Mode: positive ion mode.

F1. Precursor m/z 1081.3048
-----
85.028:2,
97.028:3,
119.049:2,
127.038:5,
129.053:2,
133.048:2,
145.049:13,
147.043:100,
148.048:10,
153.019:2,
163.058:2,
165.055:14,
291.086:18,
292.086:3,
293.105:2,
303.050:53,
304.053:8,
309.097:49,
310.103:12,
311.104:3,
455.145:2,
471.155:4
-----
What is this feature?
Fragments: 309.097 C15H17O7+, 303.050 C15H11O7+, 291.086 C15H15O6+, 147.043 C9H7O2+. Tentatively CC1OC(OCC2OC(Oc3c(-c4ccc(O)c(O)c4)oc4cc(O)cc(O)c4c3=O)C(OC(=O)C=Cc3ccc(O)cc3)C(OC3OC(CO)C(O)C(O)C3O)C2O)C(O)C(OC2OC(CO)C(O)C(O)C2O)C1O or a related isomer (C48H56O28, [M+H]+). Class: Flavonoids. Observed at 4.3 min.
Possible structures for C48H56O28 [M+H]+ (probability): CC1OC(OCC2OC(Oc3c(-c4ccc(O)c(O)c4)oc4cc(O)cc(O)c4c3=O)C(OC(=O)C=Cc3ccc(O)cc3)C(OC3OC(CO)C(O)C(O)C3O)C2O)C(O)C(OC2OC(CO)C(O)C(O)C2O)C1O: 11%; not listed: 89%

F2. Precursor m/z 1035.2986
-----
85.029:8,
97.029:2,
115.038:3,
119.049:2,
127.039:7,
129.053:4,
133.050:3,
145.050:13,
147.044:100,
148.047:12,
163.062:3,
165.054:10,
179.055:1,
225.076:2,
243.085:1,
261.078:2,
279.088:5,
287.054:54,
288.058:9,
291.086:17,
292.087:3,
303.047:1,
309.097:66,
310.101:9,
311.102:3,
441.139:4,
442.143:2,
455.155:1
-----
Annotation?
Main product ions: 309.097 C15H17O7+, 287.054 C15H11O6+, 147.044 C9H7O2+. Tentatively CC1OC(OCC2OC(Oc3c(-c4ccc(O)cc4)oc4cc(O)cc(O)c4c3=O)C(OC(=O)C=Cc3ccc(O)cc3)C(OC3OCC(O)C(O)C3O)C2O)C(O)C(OC2OC(CO)C(O)C(O)C2O)C1O or a related isomer (C47H54O26, [M+H]+). Class: Flavonoids. Observed at 4.5 min.
Possible structures for C47H54O26 [M+H]+ (probability): CC1OC(OCC2OC(Oc3c(-c4ccc(O)cc4)oc4cc(O)cc(O)c4c3=O)C(OC(=O)C=Cc3ccc(O)cc3)C(OC3OCC(O)C(O)C3O)C2O)C(O)C(OC2OC(CO)C(O)C(O)C2O)C1O: 40%; CC1OC(OCC2OC(Oc3c(-c4ccc(O)cc4)oc4cc(O)cc(O)c4c3=O)C(OC(=O)C=Cc3ccc(O)cc3)C(OC3OC(CO)C(O)C(O)C3O)C2O)C(O)C(OC2OCC(O)C(O)C2O)C1O (in silico): 4%; not listed: 56%

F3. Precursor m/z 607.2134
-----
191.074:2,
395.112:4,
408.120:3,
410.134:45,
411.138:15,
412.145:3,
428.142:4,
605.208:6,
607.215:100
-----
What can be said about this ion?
Likely formula C31H36O11 ([M+Na]+, ion C31H36NaO11+). Observed at 4.9 min.
Possible structures for C31H36O11 [M+Na]+ (probability): buddlenol B, COc1cc(C(O)C(CO)Oc2c(OC)cc(C3Oc4c(OC)cc(C=CCO)cc4C3CO)cc2OC)ccc1O: 25%; Hedyotol C, COc1cc(C(O)C(CO)Oc2c(OC)cc(C3OCC4C(c5ccc(O)c(OC)c5)OCC34)cc2OC)ccc1O: 23%; not listed: 52%

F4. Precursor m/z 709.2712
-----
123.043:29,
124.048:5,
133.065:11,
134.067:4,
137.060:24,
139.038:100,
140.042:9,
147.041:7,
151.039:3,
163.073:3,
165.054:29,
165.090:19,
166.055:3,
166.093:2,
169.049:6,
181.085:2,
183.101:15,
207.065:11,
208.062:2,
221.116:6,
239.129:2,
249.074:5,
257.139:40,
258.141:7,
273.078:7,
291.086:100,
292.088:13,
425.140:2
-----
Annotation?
Peaks explained: 291.086 C15H15O6+, 257.139 C13H21O5+, 139.038 C7H7O3+. Best ion formula, uncertain: C34H45O16+. Observed at 3.0 min.

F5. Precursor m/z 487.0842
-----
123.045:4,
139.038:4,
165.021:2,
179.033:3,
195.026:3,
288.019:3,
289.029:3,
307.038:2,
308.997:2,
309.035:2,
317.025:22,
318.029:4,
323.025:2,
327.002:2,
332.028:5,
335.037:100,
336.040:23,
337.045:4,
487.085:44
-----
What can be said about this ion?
Assigned ions: 317.025 C13H10NaO8+, 139.038 C7H7O3+. Best ion formula, uncertain: C21H20NaO12+. Observed at 0.5 min.

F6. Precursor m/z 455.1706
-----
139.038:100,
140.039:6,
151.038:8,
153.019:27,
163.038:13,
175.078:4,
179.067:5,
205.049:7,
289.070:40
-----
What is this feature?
Assigned ions: 289.070 C15H13O6+, 163.038 C9H7O3+, 153.019 C7H5O4+, 139.038 C7H7O3+. Best ion formula, uncertain: C25H27O8+. Observed at 4.4 min.

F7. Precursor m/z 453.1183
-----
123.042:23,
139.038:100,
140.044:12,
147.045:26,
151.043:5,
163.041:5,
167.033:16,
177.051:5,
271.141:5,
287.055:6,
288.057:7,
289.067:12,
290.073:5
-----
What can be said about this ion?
Peaks explained: 147.045 C9H7O2+, 139.038 C7H7O3+. Tentatively Epigallocatechin 3-O-p-coumarate, O=C(C=Cc1ccc(O)cc1)OC1Cc2c(O)cc(O)cc2OC1c1cc(O)c(O)c(O)c1 or a related isomer (C24H20O9, [M+H]+). Class: Flavonoids. Observed at 4.1 min.
Possible structures for C24H20O9 [M+H]+ (probability): Epigallocatechin 3-O-p-coumarate, O=C(C=Cc1ccc(O)cc1)OC1Cc2c(O)cc(O)cc2OC1c1cc(O)c(O)c(O)c1: 38%; not listed: 62%

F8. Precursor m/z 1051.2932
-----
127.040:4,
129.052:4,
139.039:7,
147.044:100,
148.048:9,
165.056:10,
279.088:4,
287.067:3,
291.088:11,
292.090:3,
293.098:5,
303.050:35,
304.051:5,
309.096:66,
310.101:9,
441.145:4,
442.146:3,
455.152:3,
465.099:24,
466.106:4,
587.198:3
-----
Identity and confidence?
Likely formula C47H54O27 ([M+H]+, ion C47H55O27+). Class: Flavonoids. Observed at 3.9 min.
Possible structures for C47H54O27 [M+H]+ (probability): Camelliquercetiside A, CC1OC(OCC2OC(Oc3c(-c4ccc(O)c(O)c4)oc4cc(O)cc(O)c4c3=O)C(OC(=O)C=Cc3ccc(O)cc3)C(OC3OCC(O)C(O)C3O)C2O)C(O)C(OC2OC(CO)C(O)C(O)C2O)C1O: 11%; not listed: 89%

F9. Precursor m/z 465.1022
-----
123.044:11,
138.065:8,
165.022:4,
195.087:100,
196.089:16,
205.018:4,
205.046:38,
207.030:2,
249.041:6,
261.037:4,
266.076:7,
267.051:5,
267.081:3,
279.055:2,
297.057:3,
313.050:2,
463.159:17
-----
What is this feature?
Best ion formula, uncertain: C21H21O12+. A better scan would help confirm this. Observed at 2.0 min.

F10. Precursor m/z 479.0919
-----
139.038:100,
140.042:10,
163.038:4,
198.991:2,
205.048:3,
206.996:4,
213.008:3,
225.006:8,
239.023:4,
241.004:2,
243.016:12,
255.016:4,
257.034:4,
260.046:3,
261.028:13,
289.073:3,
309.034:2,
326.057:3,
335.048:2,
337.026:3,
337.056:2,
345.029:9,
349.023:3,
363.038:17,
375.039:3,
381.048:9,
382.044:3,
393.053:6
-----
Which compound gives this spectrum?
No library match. No confident formula. Observed at 1.4 min.

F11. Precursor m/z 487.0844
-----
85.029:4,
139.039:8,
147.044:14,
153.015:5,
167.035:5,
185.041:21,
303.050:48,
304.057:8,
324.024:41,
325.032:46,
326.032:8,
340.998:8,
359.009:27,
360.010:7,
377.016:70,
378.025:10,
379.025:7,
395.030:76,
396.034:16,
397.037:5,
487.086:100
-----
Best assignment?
Fragments: 379.025 C14H12NaO11+, 303.050 C15H11O7+, 185.041 C6H10NaO5+, 153.015 C5H6NaO4+, 147.044 C9H7O2+, 139.039 C7H7O3+. Composition C21H20NaO12+; not identified further. Observed at 3.8 min.

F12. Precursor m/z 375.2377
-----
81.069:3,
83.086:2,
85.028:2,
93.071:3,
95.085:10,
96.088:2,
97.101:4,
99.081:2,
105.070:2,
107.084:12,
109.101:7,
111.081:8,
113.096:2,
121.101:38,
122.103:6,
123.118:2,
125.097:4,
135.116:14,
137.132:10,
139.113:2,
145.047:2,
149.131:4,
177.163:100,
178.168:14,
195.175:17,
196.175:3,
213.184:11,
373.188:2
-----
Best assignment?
Peaks explained: 195.175 C13H23O+, 177.163 C13H21+, 121.101 C9H13+. Tentatively Tsangane L 3-glucoside, CC1=C(CCC(C)O)C(C)(C)CC(OC2OC(CO)C(O)C(O)C2O)C1 or a related isomer (C19H34O7, [M+H]+). Class: Prenol lipids. Observed at 3.9 min.
Possible structures for C19H34O7 [M+H]+ (probability): Tsangane L 3-glucoside, CC1=C(CCC(C)O)C(C)(C)CC(OC2OC(CO)C(O)C(O)C2O)C1: 34%; CC1=C(CCC(C)OC2OC(CO)C(O)C(O)C2O)C(C)(C)CC(O)C1: 12%; not listed: 54%

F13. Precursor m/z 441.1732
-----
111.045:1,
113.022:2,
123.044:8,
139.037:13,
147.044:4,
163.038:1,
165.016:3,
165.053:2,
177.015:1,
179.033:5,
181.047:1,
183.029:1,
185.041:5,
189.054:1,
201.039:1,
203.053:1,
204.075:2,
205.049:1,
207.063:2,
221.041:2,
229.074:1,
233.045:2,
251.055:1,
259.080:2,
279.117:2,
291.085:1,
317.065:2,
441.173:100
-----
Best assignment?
Fragment formulas: 139.037 C5H8NaO3+, 123.044 C7H7O2+. Tentatively COc1cc(CCCO)ccc1OC(CO)COC1OC(CO)C(O)C(O)C1O or a related isomer (C19H30O10, [M+Na]+). Observed at 3.0 min.
Possible structures for C19H30O10 [M+Na]+ (probability): COc1cc(CCCO)ccc1OC(CO)COC1OC(CO)C(O)C(O)C1O: 10%; not listed: 90%

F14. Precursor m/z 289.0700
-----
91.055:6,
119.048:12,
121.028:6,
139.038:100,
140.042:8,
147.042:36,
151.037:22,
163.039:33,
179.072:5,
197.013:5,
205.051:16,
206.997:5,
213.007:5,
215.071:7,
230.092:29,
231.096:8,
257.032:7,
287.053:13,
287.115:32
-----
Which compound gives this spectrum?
Composition C15H13O6+; not identified further. A better scan would help confirm this. Observed at 4.1 min.

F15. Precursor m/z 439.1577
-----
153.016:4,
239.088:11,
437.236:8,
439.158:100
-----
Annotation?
[M+Na]+ of C19H28O10; probably Glucopyranoside, 2-phenylethyl 2-O-beta-D-xylopyranosyl-, OCC1OC(OCCc2ccccc2)C(OC2OCC(O)C(O)C2O)C(O)C1O or a near isomer. Class: Organooxygen compounds. This ion alone may not settle the call. Observed at 3.4 min.

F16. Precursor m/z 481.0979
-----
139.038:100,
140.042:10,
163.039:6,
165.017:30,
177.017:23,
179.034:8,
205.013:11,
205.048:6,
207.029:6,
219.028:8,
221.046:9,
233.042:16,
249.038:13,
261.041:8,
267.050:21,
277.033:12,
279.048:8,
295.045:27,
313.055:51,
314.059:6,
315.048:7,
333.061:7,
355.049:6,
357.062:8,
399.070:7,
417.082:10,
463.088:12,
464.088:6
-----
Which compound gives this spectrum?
Fragments: 313.055 C13H13O9+, 165.017 C8H5O4+, 139.038 C7H7O3+. [M+H]+ of C21H20O13; best candidate, uncertain: O=C1OC(C(O)CO)C2(O)Oc3cc(O)c4c(c3C12O)OC(c1cc(O)c(O)c(O)c1)C(O)C4. Observed at 0.4 min.
Possible structures for C21H20O13 [M+H]+ (probability): O=C1OC(C(O)CO)C2(O)Oc3cc(O)c4c(c3C12O)OC(c1cc(O)c(O)c(O)c1)C(O)C4: 56%; O=C1OC(C(O)COc2c(O)cc(O)c3c2OC(c2cc(O)c(O)c(O)c2)C(O)C3)C(O)=C1O: 4%; not listed: 40%

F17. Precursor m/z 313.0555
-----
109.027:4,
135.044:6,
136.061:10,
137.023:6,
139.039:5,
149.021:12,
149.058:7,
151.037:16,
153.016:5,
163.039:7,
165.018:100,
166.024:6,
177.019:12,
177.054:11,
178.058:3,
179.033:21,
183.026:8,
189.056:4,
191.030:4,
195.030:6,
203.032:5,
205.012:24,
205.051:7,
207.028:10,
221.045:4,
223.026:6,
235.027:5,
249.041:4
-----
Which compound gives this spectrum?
Main product ions: 179.033 C9H7O4+, 177.054 C10H9O3+, 165.018 C8H5O4+. Likely formula C13H12O9 ([M+H]+, ion C13H13O9+). Observed at 0.4 min.

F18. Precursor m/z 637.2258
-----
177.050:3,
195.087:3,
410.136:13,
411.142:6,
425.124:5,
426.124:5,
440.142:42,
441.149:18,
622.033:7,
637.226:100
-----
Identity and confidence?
Fragments: 441.149 C22H26NaO8+, 425.124 C23H21O8+, 195.087 C7H15O6+. Tentatively COc1ccc(C(O)C(CO)Oc2c(OC)cc(C3OCC4C(c5cc(OC)c(O)c(OC)c5)OCC34)cc2OC)cc1O or a related isomer (C32H38O12, [M+Na]+). Observed at 4.8 min.
Possible structures for C32H38O12 [M+Na]+ (probability): buddlenol C, COc1cc(C(O)C(CO)Oc2c(OC)cc(C3OCC4C(c5cc(OC)c(O)c(OC)c5)OCC34)cc2OC)ccc1O: 30%; COc1cc(C(O)C(OC)Oc2c(OC)cc(C3OCC4C(c5cc(OC)c(O)c(OC)c5)OCC34)cc2OC)ccc1O: 11%; COc1cc(C2OCC3C(c4cc(OC)c(OC(CO)C(O)c5cccc(O)c5OC)c(OC)c4)OCC23)cc(OC)c1O: 7%; COc1ccc(C(O)C(CO)Oc2c(OC)cc(C3OCC4C(c5cc(OC)c(O)c(OC)c5)OCC34)cc2OC)cc1O: 7%; COc1cc(C(O)C(CO)Oc2c(OC)cc(C3OC(c4cc(OC)c(O)c(OC)c4)C4COCC34)cc2OC)ccc1O: 3%; not listed: 42%

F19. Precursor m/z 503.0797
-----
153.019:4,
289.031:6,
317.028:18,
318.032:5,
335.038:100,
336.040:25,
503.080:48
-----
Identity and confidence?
Assigned ions: 289.031 C12H10NaO7+, 153.019 C7H5O4+. Best ion formula, uncertain: C21H20NaO13+. Observed at 0.4 min.

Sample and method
Source given for the study: food metagenome
Instrument: maXis
Extract: ethanol
Material: food and beverage
Method: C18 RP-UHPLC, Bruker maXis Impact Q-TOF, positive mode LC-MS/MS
Study: Global Foodomics dataset 3500
Keywords: food
